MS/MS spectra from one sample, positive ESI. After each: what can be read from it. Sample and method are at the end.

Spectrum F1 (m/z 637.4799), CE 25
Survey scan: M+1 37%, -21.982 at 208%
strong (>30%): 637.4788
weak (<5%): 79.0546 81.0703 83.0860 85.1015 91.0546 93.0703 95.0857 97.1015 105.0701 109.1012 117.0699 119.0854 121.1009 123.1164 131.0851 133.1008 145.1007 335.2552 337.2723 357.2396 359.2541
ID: C39H66NaO5+; most likely C39H66O5 as [M+Na]+. No structure assigned. Confidence 0.84. Observed at 563 s.
Peak formulas, by exact mass: 79.0546 C6H7+; 81.0703 C6H9+; 83.0860 C6H11+; 85.1015 C6H13+; 91.0546 C7H7+; 93.0703 C7H9+; 95.0857 C7H11+; 97.1015 C7H13+; 105.0701 C8H9+; 109.1012 C8H13+; 117.0699 C9H9+; 119.0854 C9H11+; 121.1009 C9H13+; 123.1164 C9H15+; 131.0851 C10H11+; 133.1008 C10H13+; 145.1007 C11H13+; 335.2552 C19H36NaO3+; 337.2723 C19H38NaO3+; 357.2396 C21H34NaO3+; 637.4788 C39H66NaO5+ precursor

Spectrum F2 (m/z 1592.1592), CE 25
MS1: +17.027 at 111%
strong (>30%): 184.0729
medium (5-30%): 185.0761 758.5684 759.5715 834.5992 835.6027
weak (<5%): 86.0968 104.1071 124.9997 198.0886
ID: Tentative composition C90H165N2O16P2+. Observed at 565 s.
Peak formulas, by exact mass: 86.0968 C5H12N+; 184.0729 C5H15NO4P+

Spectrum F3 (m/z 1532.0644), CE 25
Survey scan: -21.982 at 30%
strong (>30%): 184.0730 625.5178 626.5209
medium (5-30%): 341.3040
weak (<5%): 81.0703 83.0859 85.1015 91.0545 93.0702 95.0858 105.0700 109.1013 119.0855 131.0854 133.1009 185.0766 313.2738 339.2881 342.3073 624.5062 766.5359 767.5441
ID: Composition C86H153N2O16P2+; not identified further. Another ion of the same compound would help confirm this. Some main peaks are unassigned, so the spectrum may be mixed. Observed at 563 s.

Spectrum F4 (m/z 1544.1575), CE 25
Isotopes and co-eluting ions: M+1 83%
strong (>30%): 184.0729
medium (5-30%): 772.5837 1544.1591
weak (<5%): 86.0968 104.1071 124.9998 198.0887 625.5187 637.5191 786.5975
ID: Tentative composition C86H165N2O16P2+. Observed at 565 s.
Peak formulas, by exact mass: 184.0729 C5H15NO4P+; 1544.1591 C86H165N2O16P2+ precursor

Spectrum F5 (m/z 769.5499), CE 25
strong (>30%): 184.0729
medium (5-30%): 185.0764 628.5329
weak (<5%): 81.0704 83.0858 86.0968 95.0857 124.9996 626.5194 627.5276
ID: Tentative composition C42H78N2O8P+. Confidence 0.72. The spectrum may be mixed. Observed at 565 s.
Peak formulas, by exact mass: 184.0729 C5H15NO4P+; 628.5329 C40H70NO4+

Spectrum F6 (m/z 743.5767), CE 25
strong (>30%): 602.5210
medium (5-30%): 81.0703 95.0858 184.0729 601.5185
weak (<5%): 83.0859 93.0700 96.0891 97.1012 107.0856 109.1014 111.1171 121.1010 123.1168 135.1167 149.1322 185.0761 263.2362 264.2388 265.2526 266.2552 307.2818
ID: Likely the lipid PC O-34:3 (C42H80NO7P, [M+H]+). What was isolated is the M+1 isotope of that ion. Confidence 0.82. The spectrum may be mixed. Observed at 564 s.

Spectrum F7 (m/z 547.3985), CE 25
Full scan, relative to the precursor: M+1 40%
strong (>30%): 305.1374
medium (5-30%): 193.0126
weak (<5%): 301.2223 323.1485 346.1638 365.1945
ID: Composition C33H55O6+; not identified further. Observed at 566 s.

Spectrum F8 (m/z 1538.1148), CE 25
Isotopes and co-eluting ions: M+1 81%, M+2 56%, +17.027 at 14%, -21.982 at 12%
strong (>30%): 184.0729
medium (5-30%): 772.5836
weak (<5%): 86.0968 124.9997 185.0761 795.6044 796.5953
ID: [2M+Na]+ of PC 34:2, C42H80NO8P. Another ion of the same compound would help confirm this. Confidence 0.90. Observed at 563 s.

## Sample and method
MS platform: Thermo Q Exactive Plus Orbitrap
Study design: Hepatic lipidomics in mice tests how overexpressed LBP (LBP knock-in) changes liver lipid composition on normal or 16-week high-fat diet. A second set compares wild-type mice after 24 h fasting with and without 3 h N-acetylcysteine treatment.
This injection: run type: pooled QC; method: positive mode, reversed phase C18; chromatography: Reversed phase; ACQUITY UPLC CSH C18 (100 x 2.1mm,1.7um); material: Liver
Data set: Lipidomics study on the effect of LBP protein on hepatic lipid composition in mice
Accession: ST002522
